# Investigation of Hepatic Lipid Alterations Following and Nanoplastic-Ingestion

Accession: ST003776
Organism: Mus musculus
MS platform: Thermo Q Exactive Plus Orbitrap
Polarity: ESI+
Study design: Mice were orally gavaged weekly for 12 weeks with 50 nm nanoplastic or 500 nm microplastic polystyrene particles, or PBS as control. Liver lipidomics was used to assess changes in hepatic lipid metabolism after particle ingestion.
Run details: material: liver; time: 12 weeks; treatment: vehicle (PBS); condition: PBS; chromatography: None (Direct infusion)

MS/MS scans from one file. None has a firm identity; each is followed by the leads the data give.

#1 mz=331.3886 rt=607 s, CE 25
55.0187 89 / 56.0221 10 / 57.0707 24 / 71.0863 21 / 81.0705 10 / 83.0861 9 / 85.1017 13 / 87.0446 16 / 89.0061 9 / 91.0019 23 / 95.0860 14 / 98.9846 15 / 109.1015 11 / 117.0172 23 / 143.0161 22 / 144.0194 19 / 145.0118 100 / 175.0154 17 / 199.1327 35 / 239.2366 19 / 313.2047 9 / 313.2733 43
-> Fragments with one fitting formula: 109.1015 C8H13+, 95.0860 C7H11+, 87.0446 C4H7O2+, 85.1017 C6H13+, 83.0861 C6H11+, 81.0705 C6H9+, 71.0863 C5H11+, 57.0707 C4H9+.

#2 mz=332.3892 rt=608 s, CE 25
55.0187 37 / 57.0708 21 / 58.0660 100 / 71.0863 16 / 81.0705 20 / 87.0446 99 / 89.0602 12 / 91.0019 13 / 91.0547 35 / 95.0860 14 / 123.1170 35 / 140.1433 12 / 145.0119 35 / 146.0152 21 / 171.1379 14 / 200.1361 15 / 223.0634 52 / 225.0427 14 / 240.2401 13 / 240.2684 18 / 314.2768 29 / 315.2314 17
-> Fragments with one fitting formula: 95.0860 C7H11+, 91.0547 C7H7+, 89.0602 C4H9O2+, 87.0446 C4H7O2+, 81.0705 C6H9+, 71.0863 C5H11+, 58.0660 C3H8N+, 57.0708 C4H9+. Commonly read as 91.0547 (benzyl or tropylium), though other structures fit.

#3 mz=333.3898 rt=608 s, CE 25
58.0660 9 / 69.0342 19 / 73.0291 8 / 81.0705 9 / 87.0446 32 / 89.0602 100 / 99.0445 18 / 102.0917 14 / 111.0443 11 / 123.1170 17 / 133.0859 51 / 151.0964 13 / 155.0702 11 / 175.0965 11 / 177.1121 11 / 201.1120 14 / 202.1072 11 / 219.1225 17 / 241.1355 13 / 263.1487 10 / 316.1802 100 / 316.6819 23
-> Fragments with one fitting formula: 111.0443 C6H7O2+, 102.0917 C5H12NO+, 99.0445 C5H7O2+, 89.0602 C4H9O2+, 87.0446 C4H7O2+, 81.0705 C6H9+, 73.0291 C3H5O2+, 69.0342 C4H5O+, 58.0660 C3H8N+. Commonly read as 89.0602 (polyethylene glycol unit), though other structures fit.

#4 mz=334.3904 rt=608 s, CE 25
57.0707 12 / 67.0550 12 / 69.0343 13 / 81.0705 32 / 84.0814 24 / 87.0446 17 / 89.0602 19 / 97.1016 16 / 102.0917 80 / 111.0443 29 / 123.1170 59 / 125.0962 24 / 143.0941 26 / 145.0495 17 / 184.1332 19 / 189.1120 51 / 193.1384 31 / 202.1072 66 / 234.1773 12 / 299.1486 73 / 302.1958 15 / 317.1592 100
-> Fragments with one fitting formula: 102.0917 C5H12NO+, 97.1016 C7H13+, 89.0602 C4H9O2+, 87.0446 C4H7O2+, 84.0814 C5H10N+, 81.0705 C6H9+, 69.0343 C4H5O+, 67.0550 C5H7+, 57.0707 C4H9+. Commonly read as 89.0602 (polyethylene glycol unit), 84.0814 (lysine or pipecolate immonium), though other structures fit.

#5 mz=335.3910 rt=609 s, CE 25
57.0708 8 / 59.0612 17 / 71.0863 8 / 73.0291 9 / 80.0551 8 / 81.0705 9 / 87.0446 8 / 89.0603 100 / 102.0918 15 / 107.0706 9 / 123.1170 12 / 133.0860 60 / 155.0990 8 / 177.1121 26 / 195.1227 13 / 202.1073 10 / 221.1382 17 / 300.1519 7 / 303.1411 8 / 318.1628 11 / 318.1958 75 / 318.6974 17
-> Fragments with one fitting formula: 107.0706 C4H11O3+, 102.0918 C5H12NO+, 89.0603 C4H9O2+, 87.0446 C4H7O2+, 81.0705 C6H9+, 73.0291 C3H5O2+, 71.0863 C5H11+, 59.0612 C2H7N2+. Commonly read as 89.0603 (polyethylene glycol unit), though other structures fit.

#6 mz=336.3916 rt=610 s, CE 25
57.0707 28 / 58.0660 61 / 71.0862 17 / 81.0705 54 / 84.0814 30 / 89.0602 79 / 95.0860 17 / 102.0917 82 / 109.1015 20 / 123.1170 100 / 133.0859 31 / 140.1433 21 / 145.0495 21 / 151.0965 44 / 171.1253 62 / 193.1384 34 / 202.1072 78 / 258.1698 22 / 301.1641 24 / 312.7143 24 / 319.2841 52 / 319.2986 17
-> Fragments with one fitting formula: 109.1015 C8H13+, 102.0917 C5H12NO+, 95.0860 C7H11+, 89.0602 C4H9O2+, 84.0814 C5H10N+, 81.0705 C6H9+, 71.0862 C5H11+, 58.0660 C3H8N+, 57.0707 C4H9+. Commonly read as 89.0602 (polyethylene glycol unit), 84.0814 (lysine or pipecolate immonium), though other structures fit.

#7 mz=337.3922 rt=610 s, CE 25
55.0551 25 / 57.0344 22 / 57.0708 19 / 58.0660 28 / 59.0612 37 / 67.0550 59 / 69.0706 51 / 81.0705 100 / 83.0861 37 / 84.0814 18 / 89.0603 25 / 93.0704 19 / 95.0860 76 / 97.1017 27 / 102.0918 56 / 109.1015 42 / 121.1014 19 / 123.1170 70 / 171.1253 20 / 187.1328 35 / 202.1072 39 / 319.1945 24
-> Fragments with one fitting formula: 109.1015 C8H13+, 102.0918 C5H12NO+, 97.1017 C7H13+, 95.0860 C7H11+, 93.0704 C7H9+, 89.0603 C4H9O2+, 84.0814 C5H10N+, 83.0861 C6H11+, 81.0705 C6H9+, 69.0706 C5H9+, 67.0550 C5H7+, 59.0612 C2H7N2+, 58.0660 C3H8N+, 57.0344 C3H5O+. Commonly read as 89.0603 (polyethylene glycol unit), 84.0814 (lysine or pipecolate immonium), though other structures fit.

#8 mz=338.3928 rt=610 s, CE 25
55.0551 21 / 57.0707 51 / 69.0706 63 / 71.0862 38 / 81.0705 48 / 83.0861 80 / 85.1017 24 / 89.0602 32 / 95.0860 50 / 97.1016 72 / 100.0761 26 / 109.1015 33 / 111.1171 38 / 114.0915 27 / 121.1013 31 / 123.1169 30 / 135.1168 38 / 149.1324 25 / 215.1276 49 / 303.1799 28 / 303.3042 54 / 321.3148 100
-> Fragments with one fitting formula: 109.1015 C8H13+, 100.0761 C5H10NO+, 97.1016 C7H13+, 95.0860 C7H11+, 89.0602 C4H9O2+, 85.1017 C6H13+, 83.0861 C6H11+, 81.0705 C6H9+, 71.0862 C5H11+, 69.0706 C5H9+, 57.0707 C4H9+, 55.0551 C4H7+. Commonly read as 89.0602 (polyethylene glycol unit), though other structures fit.
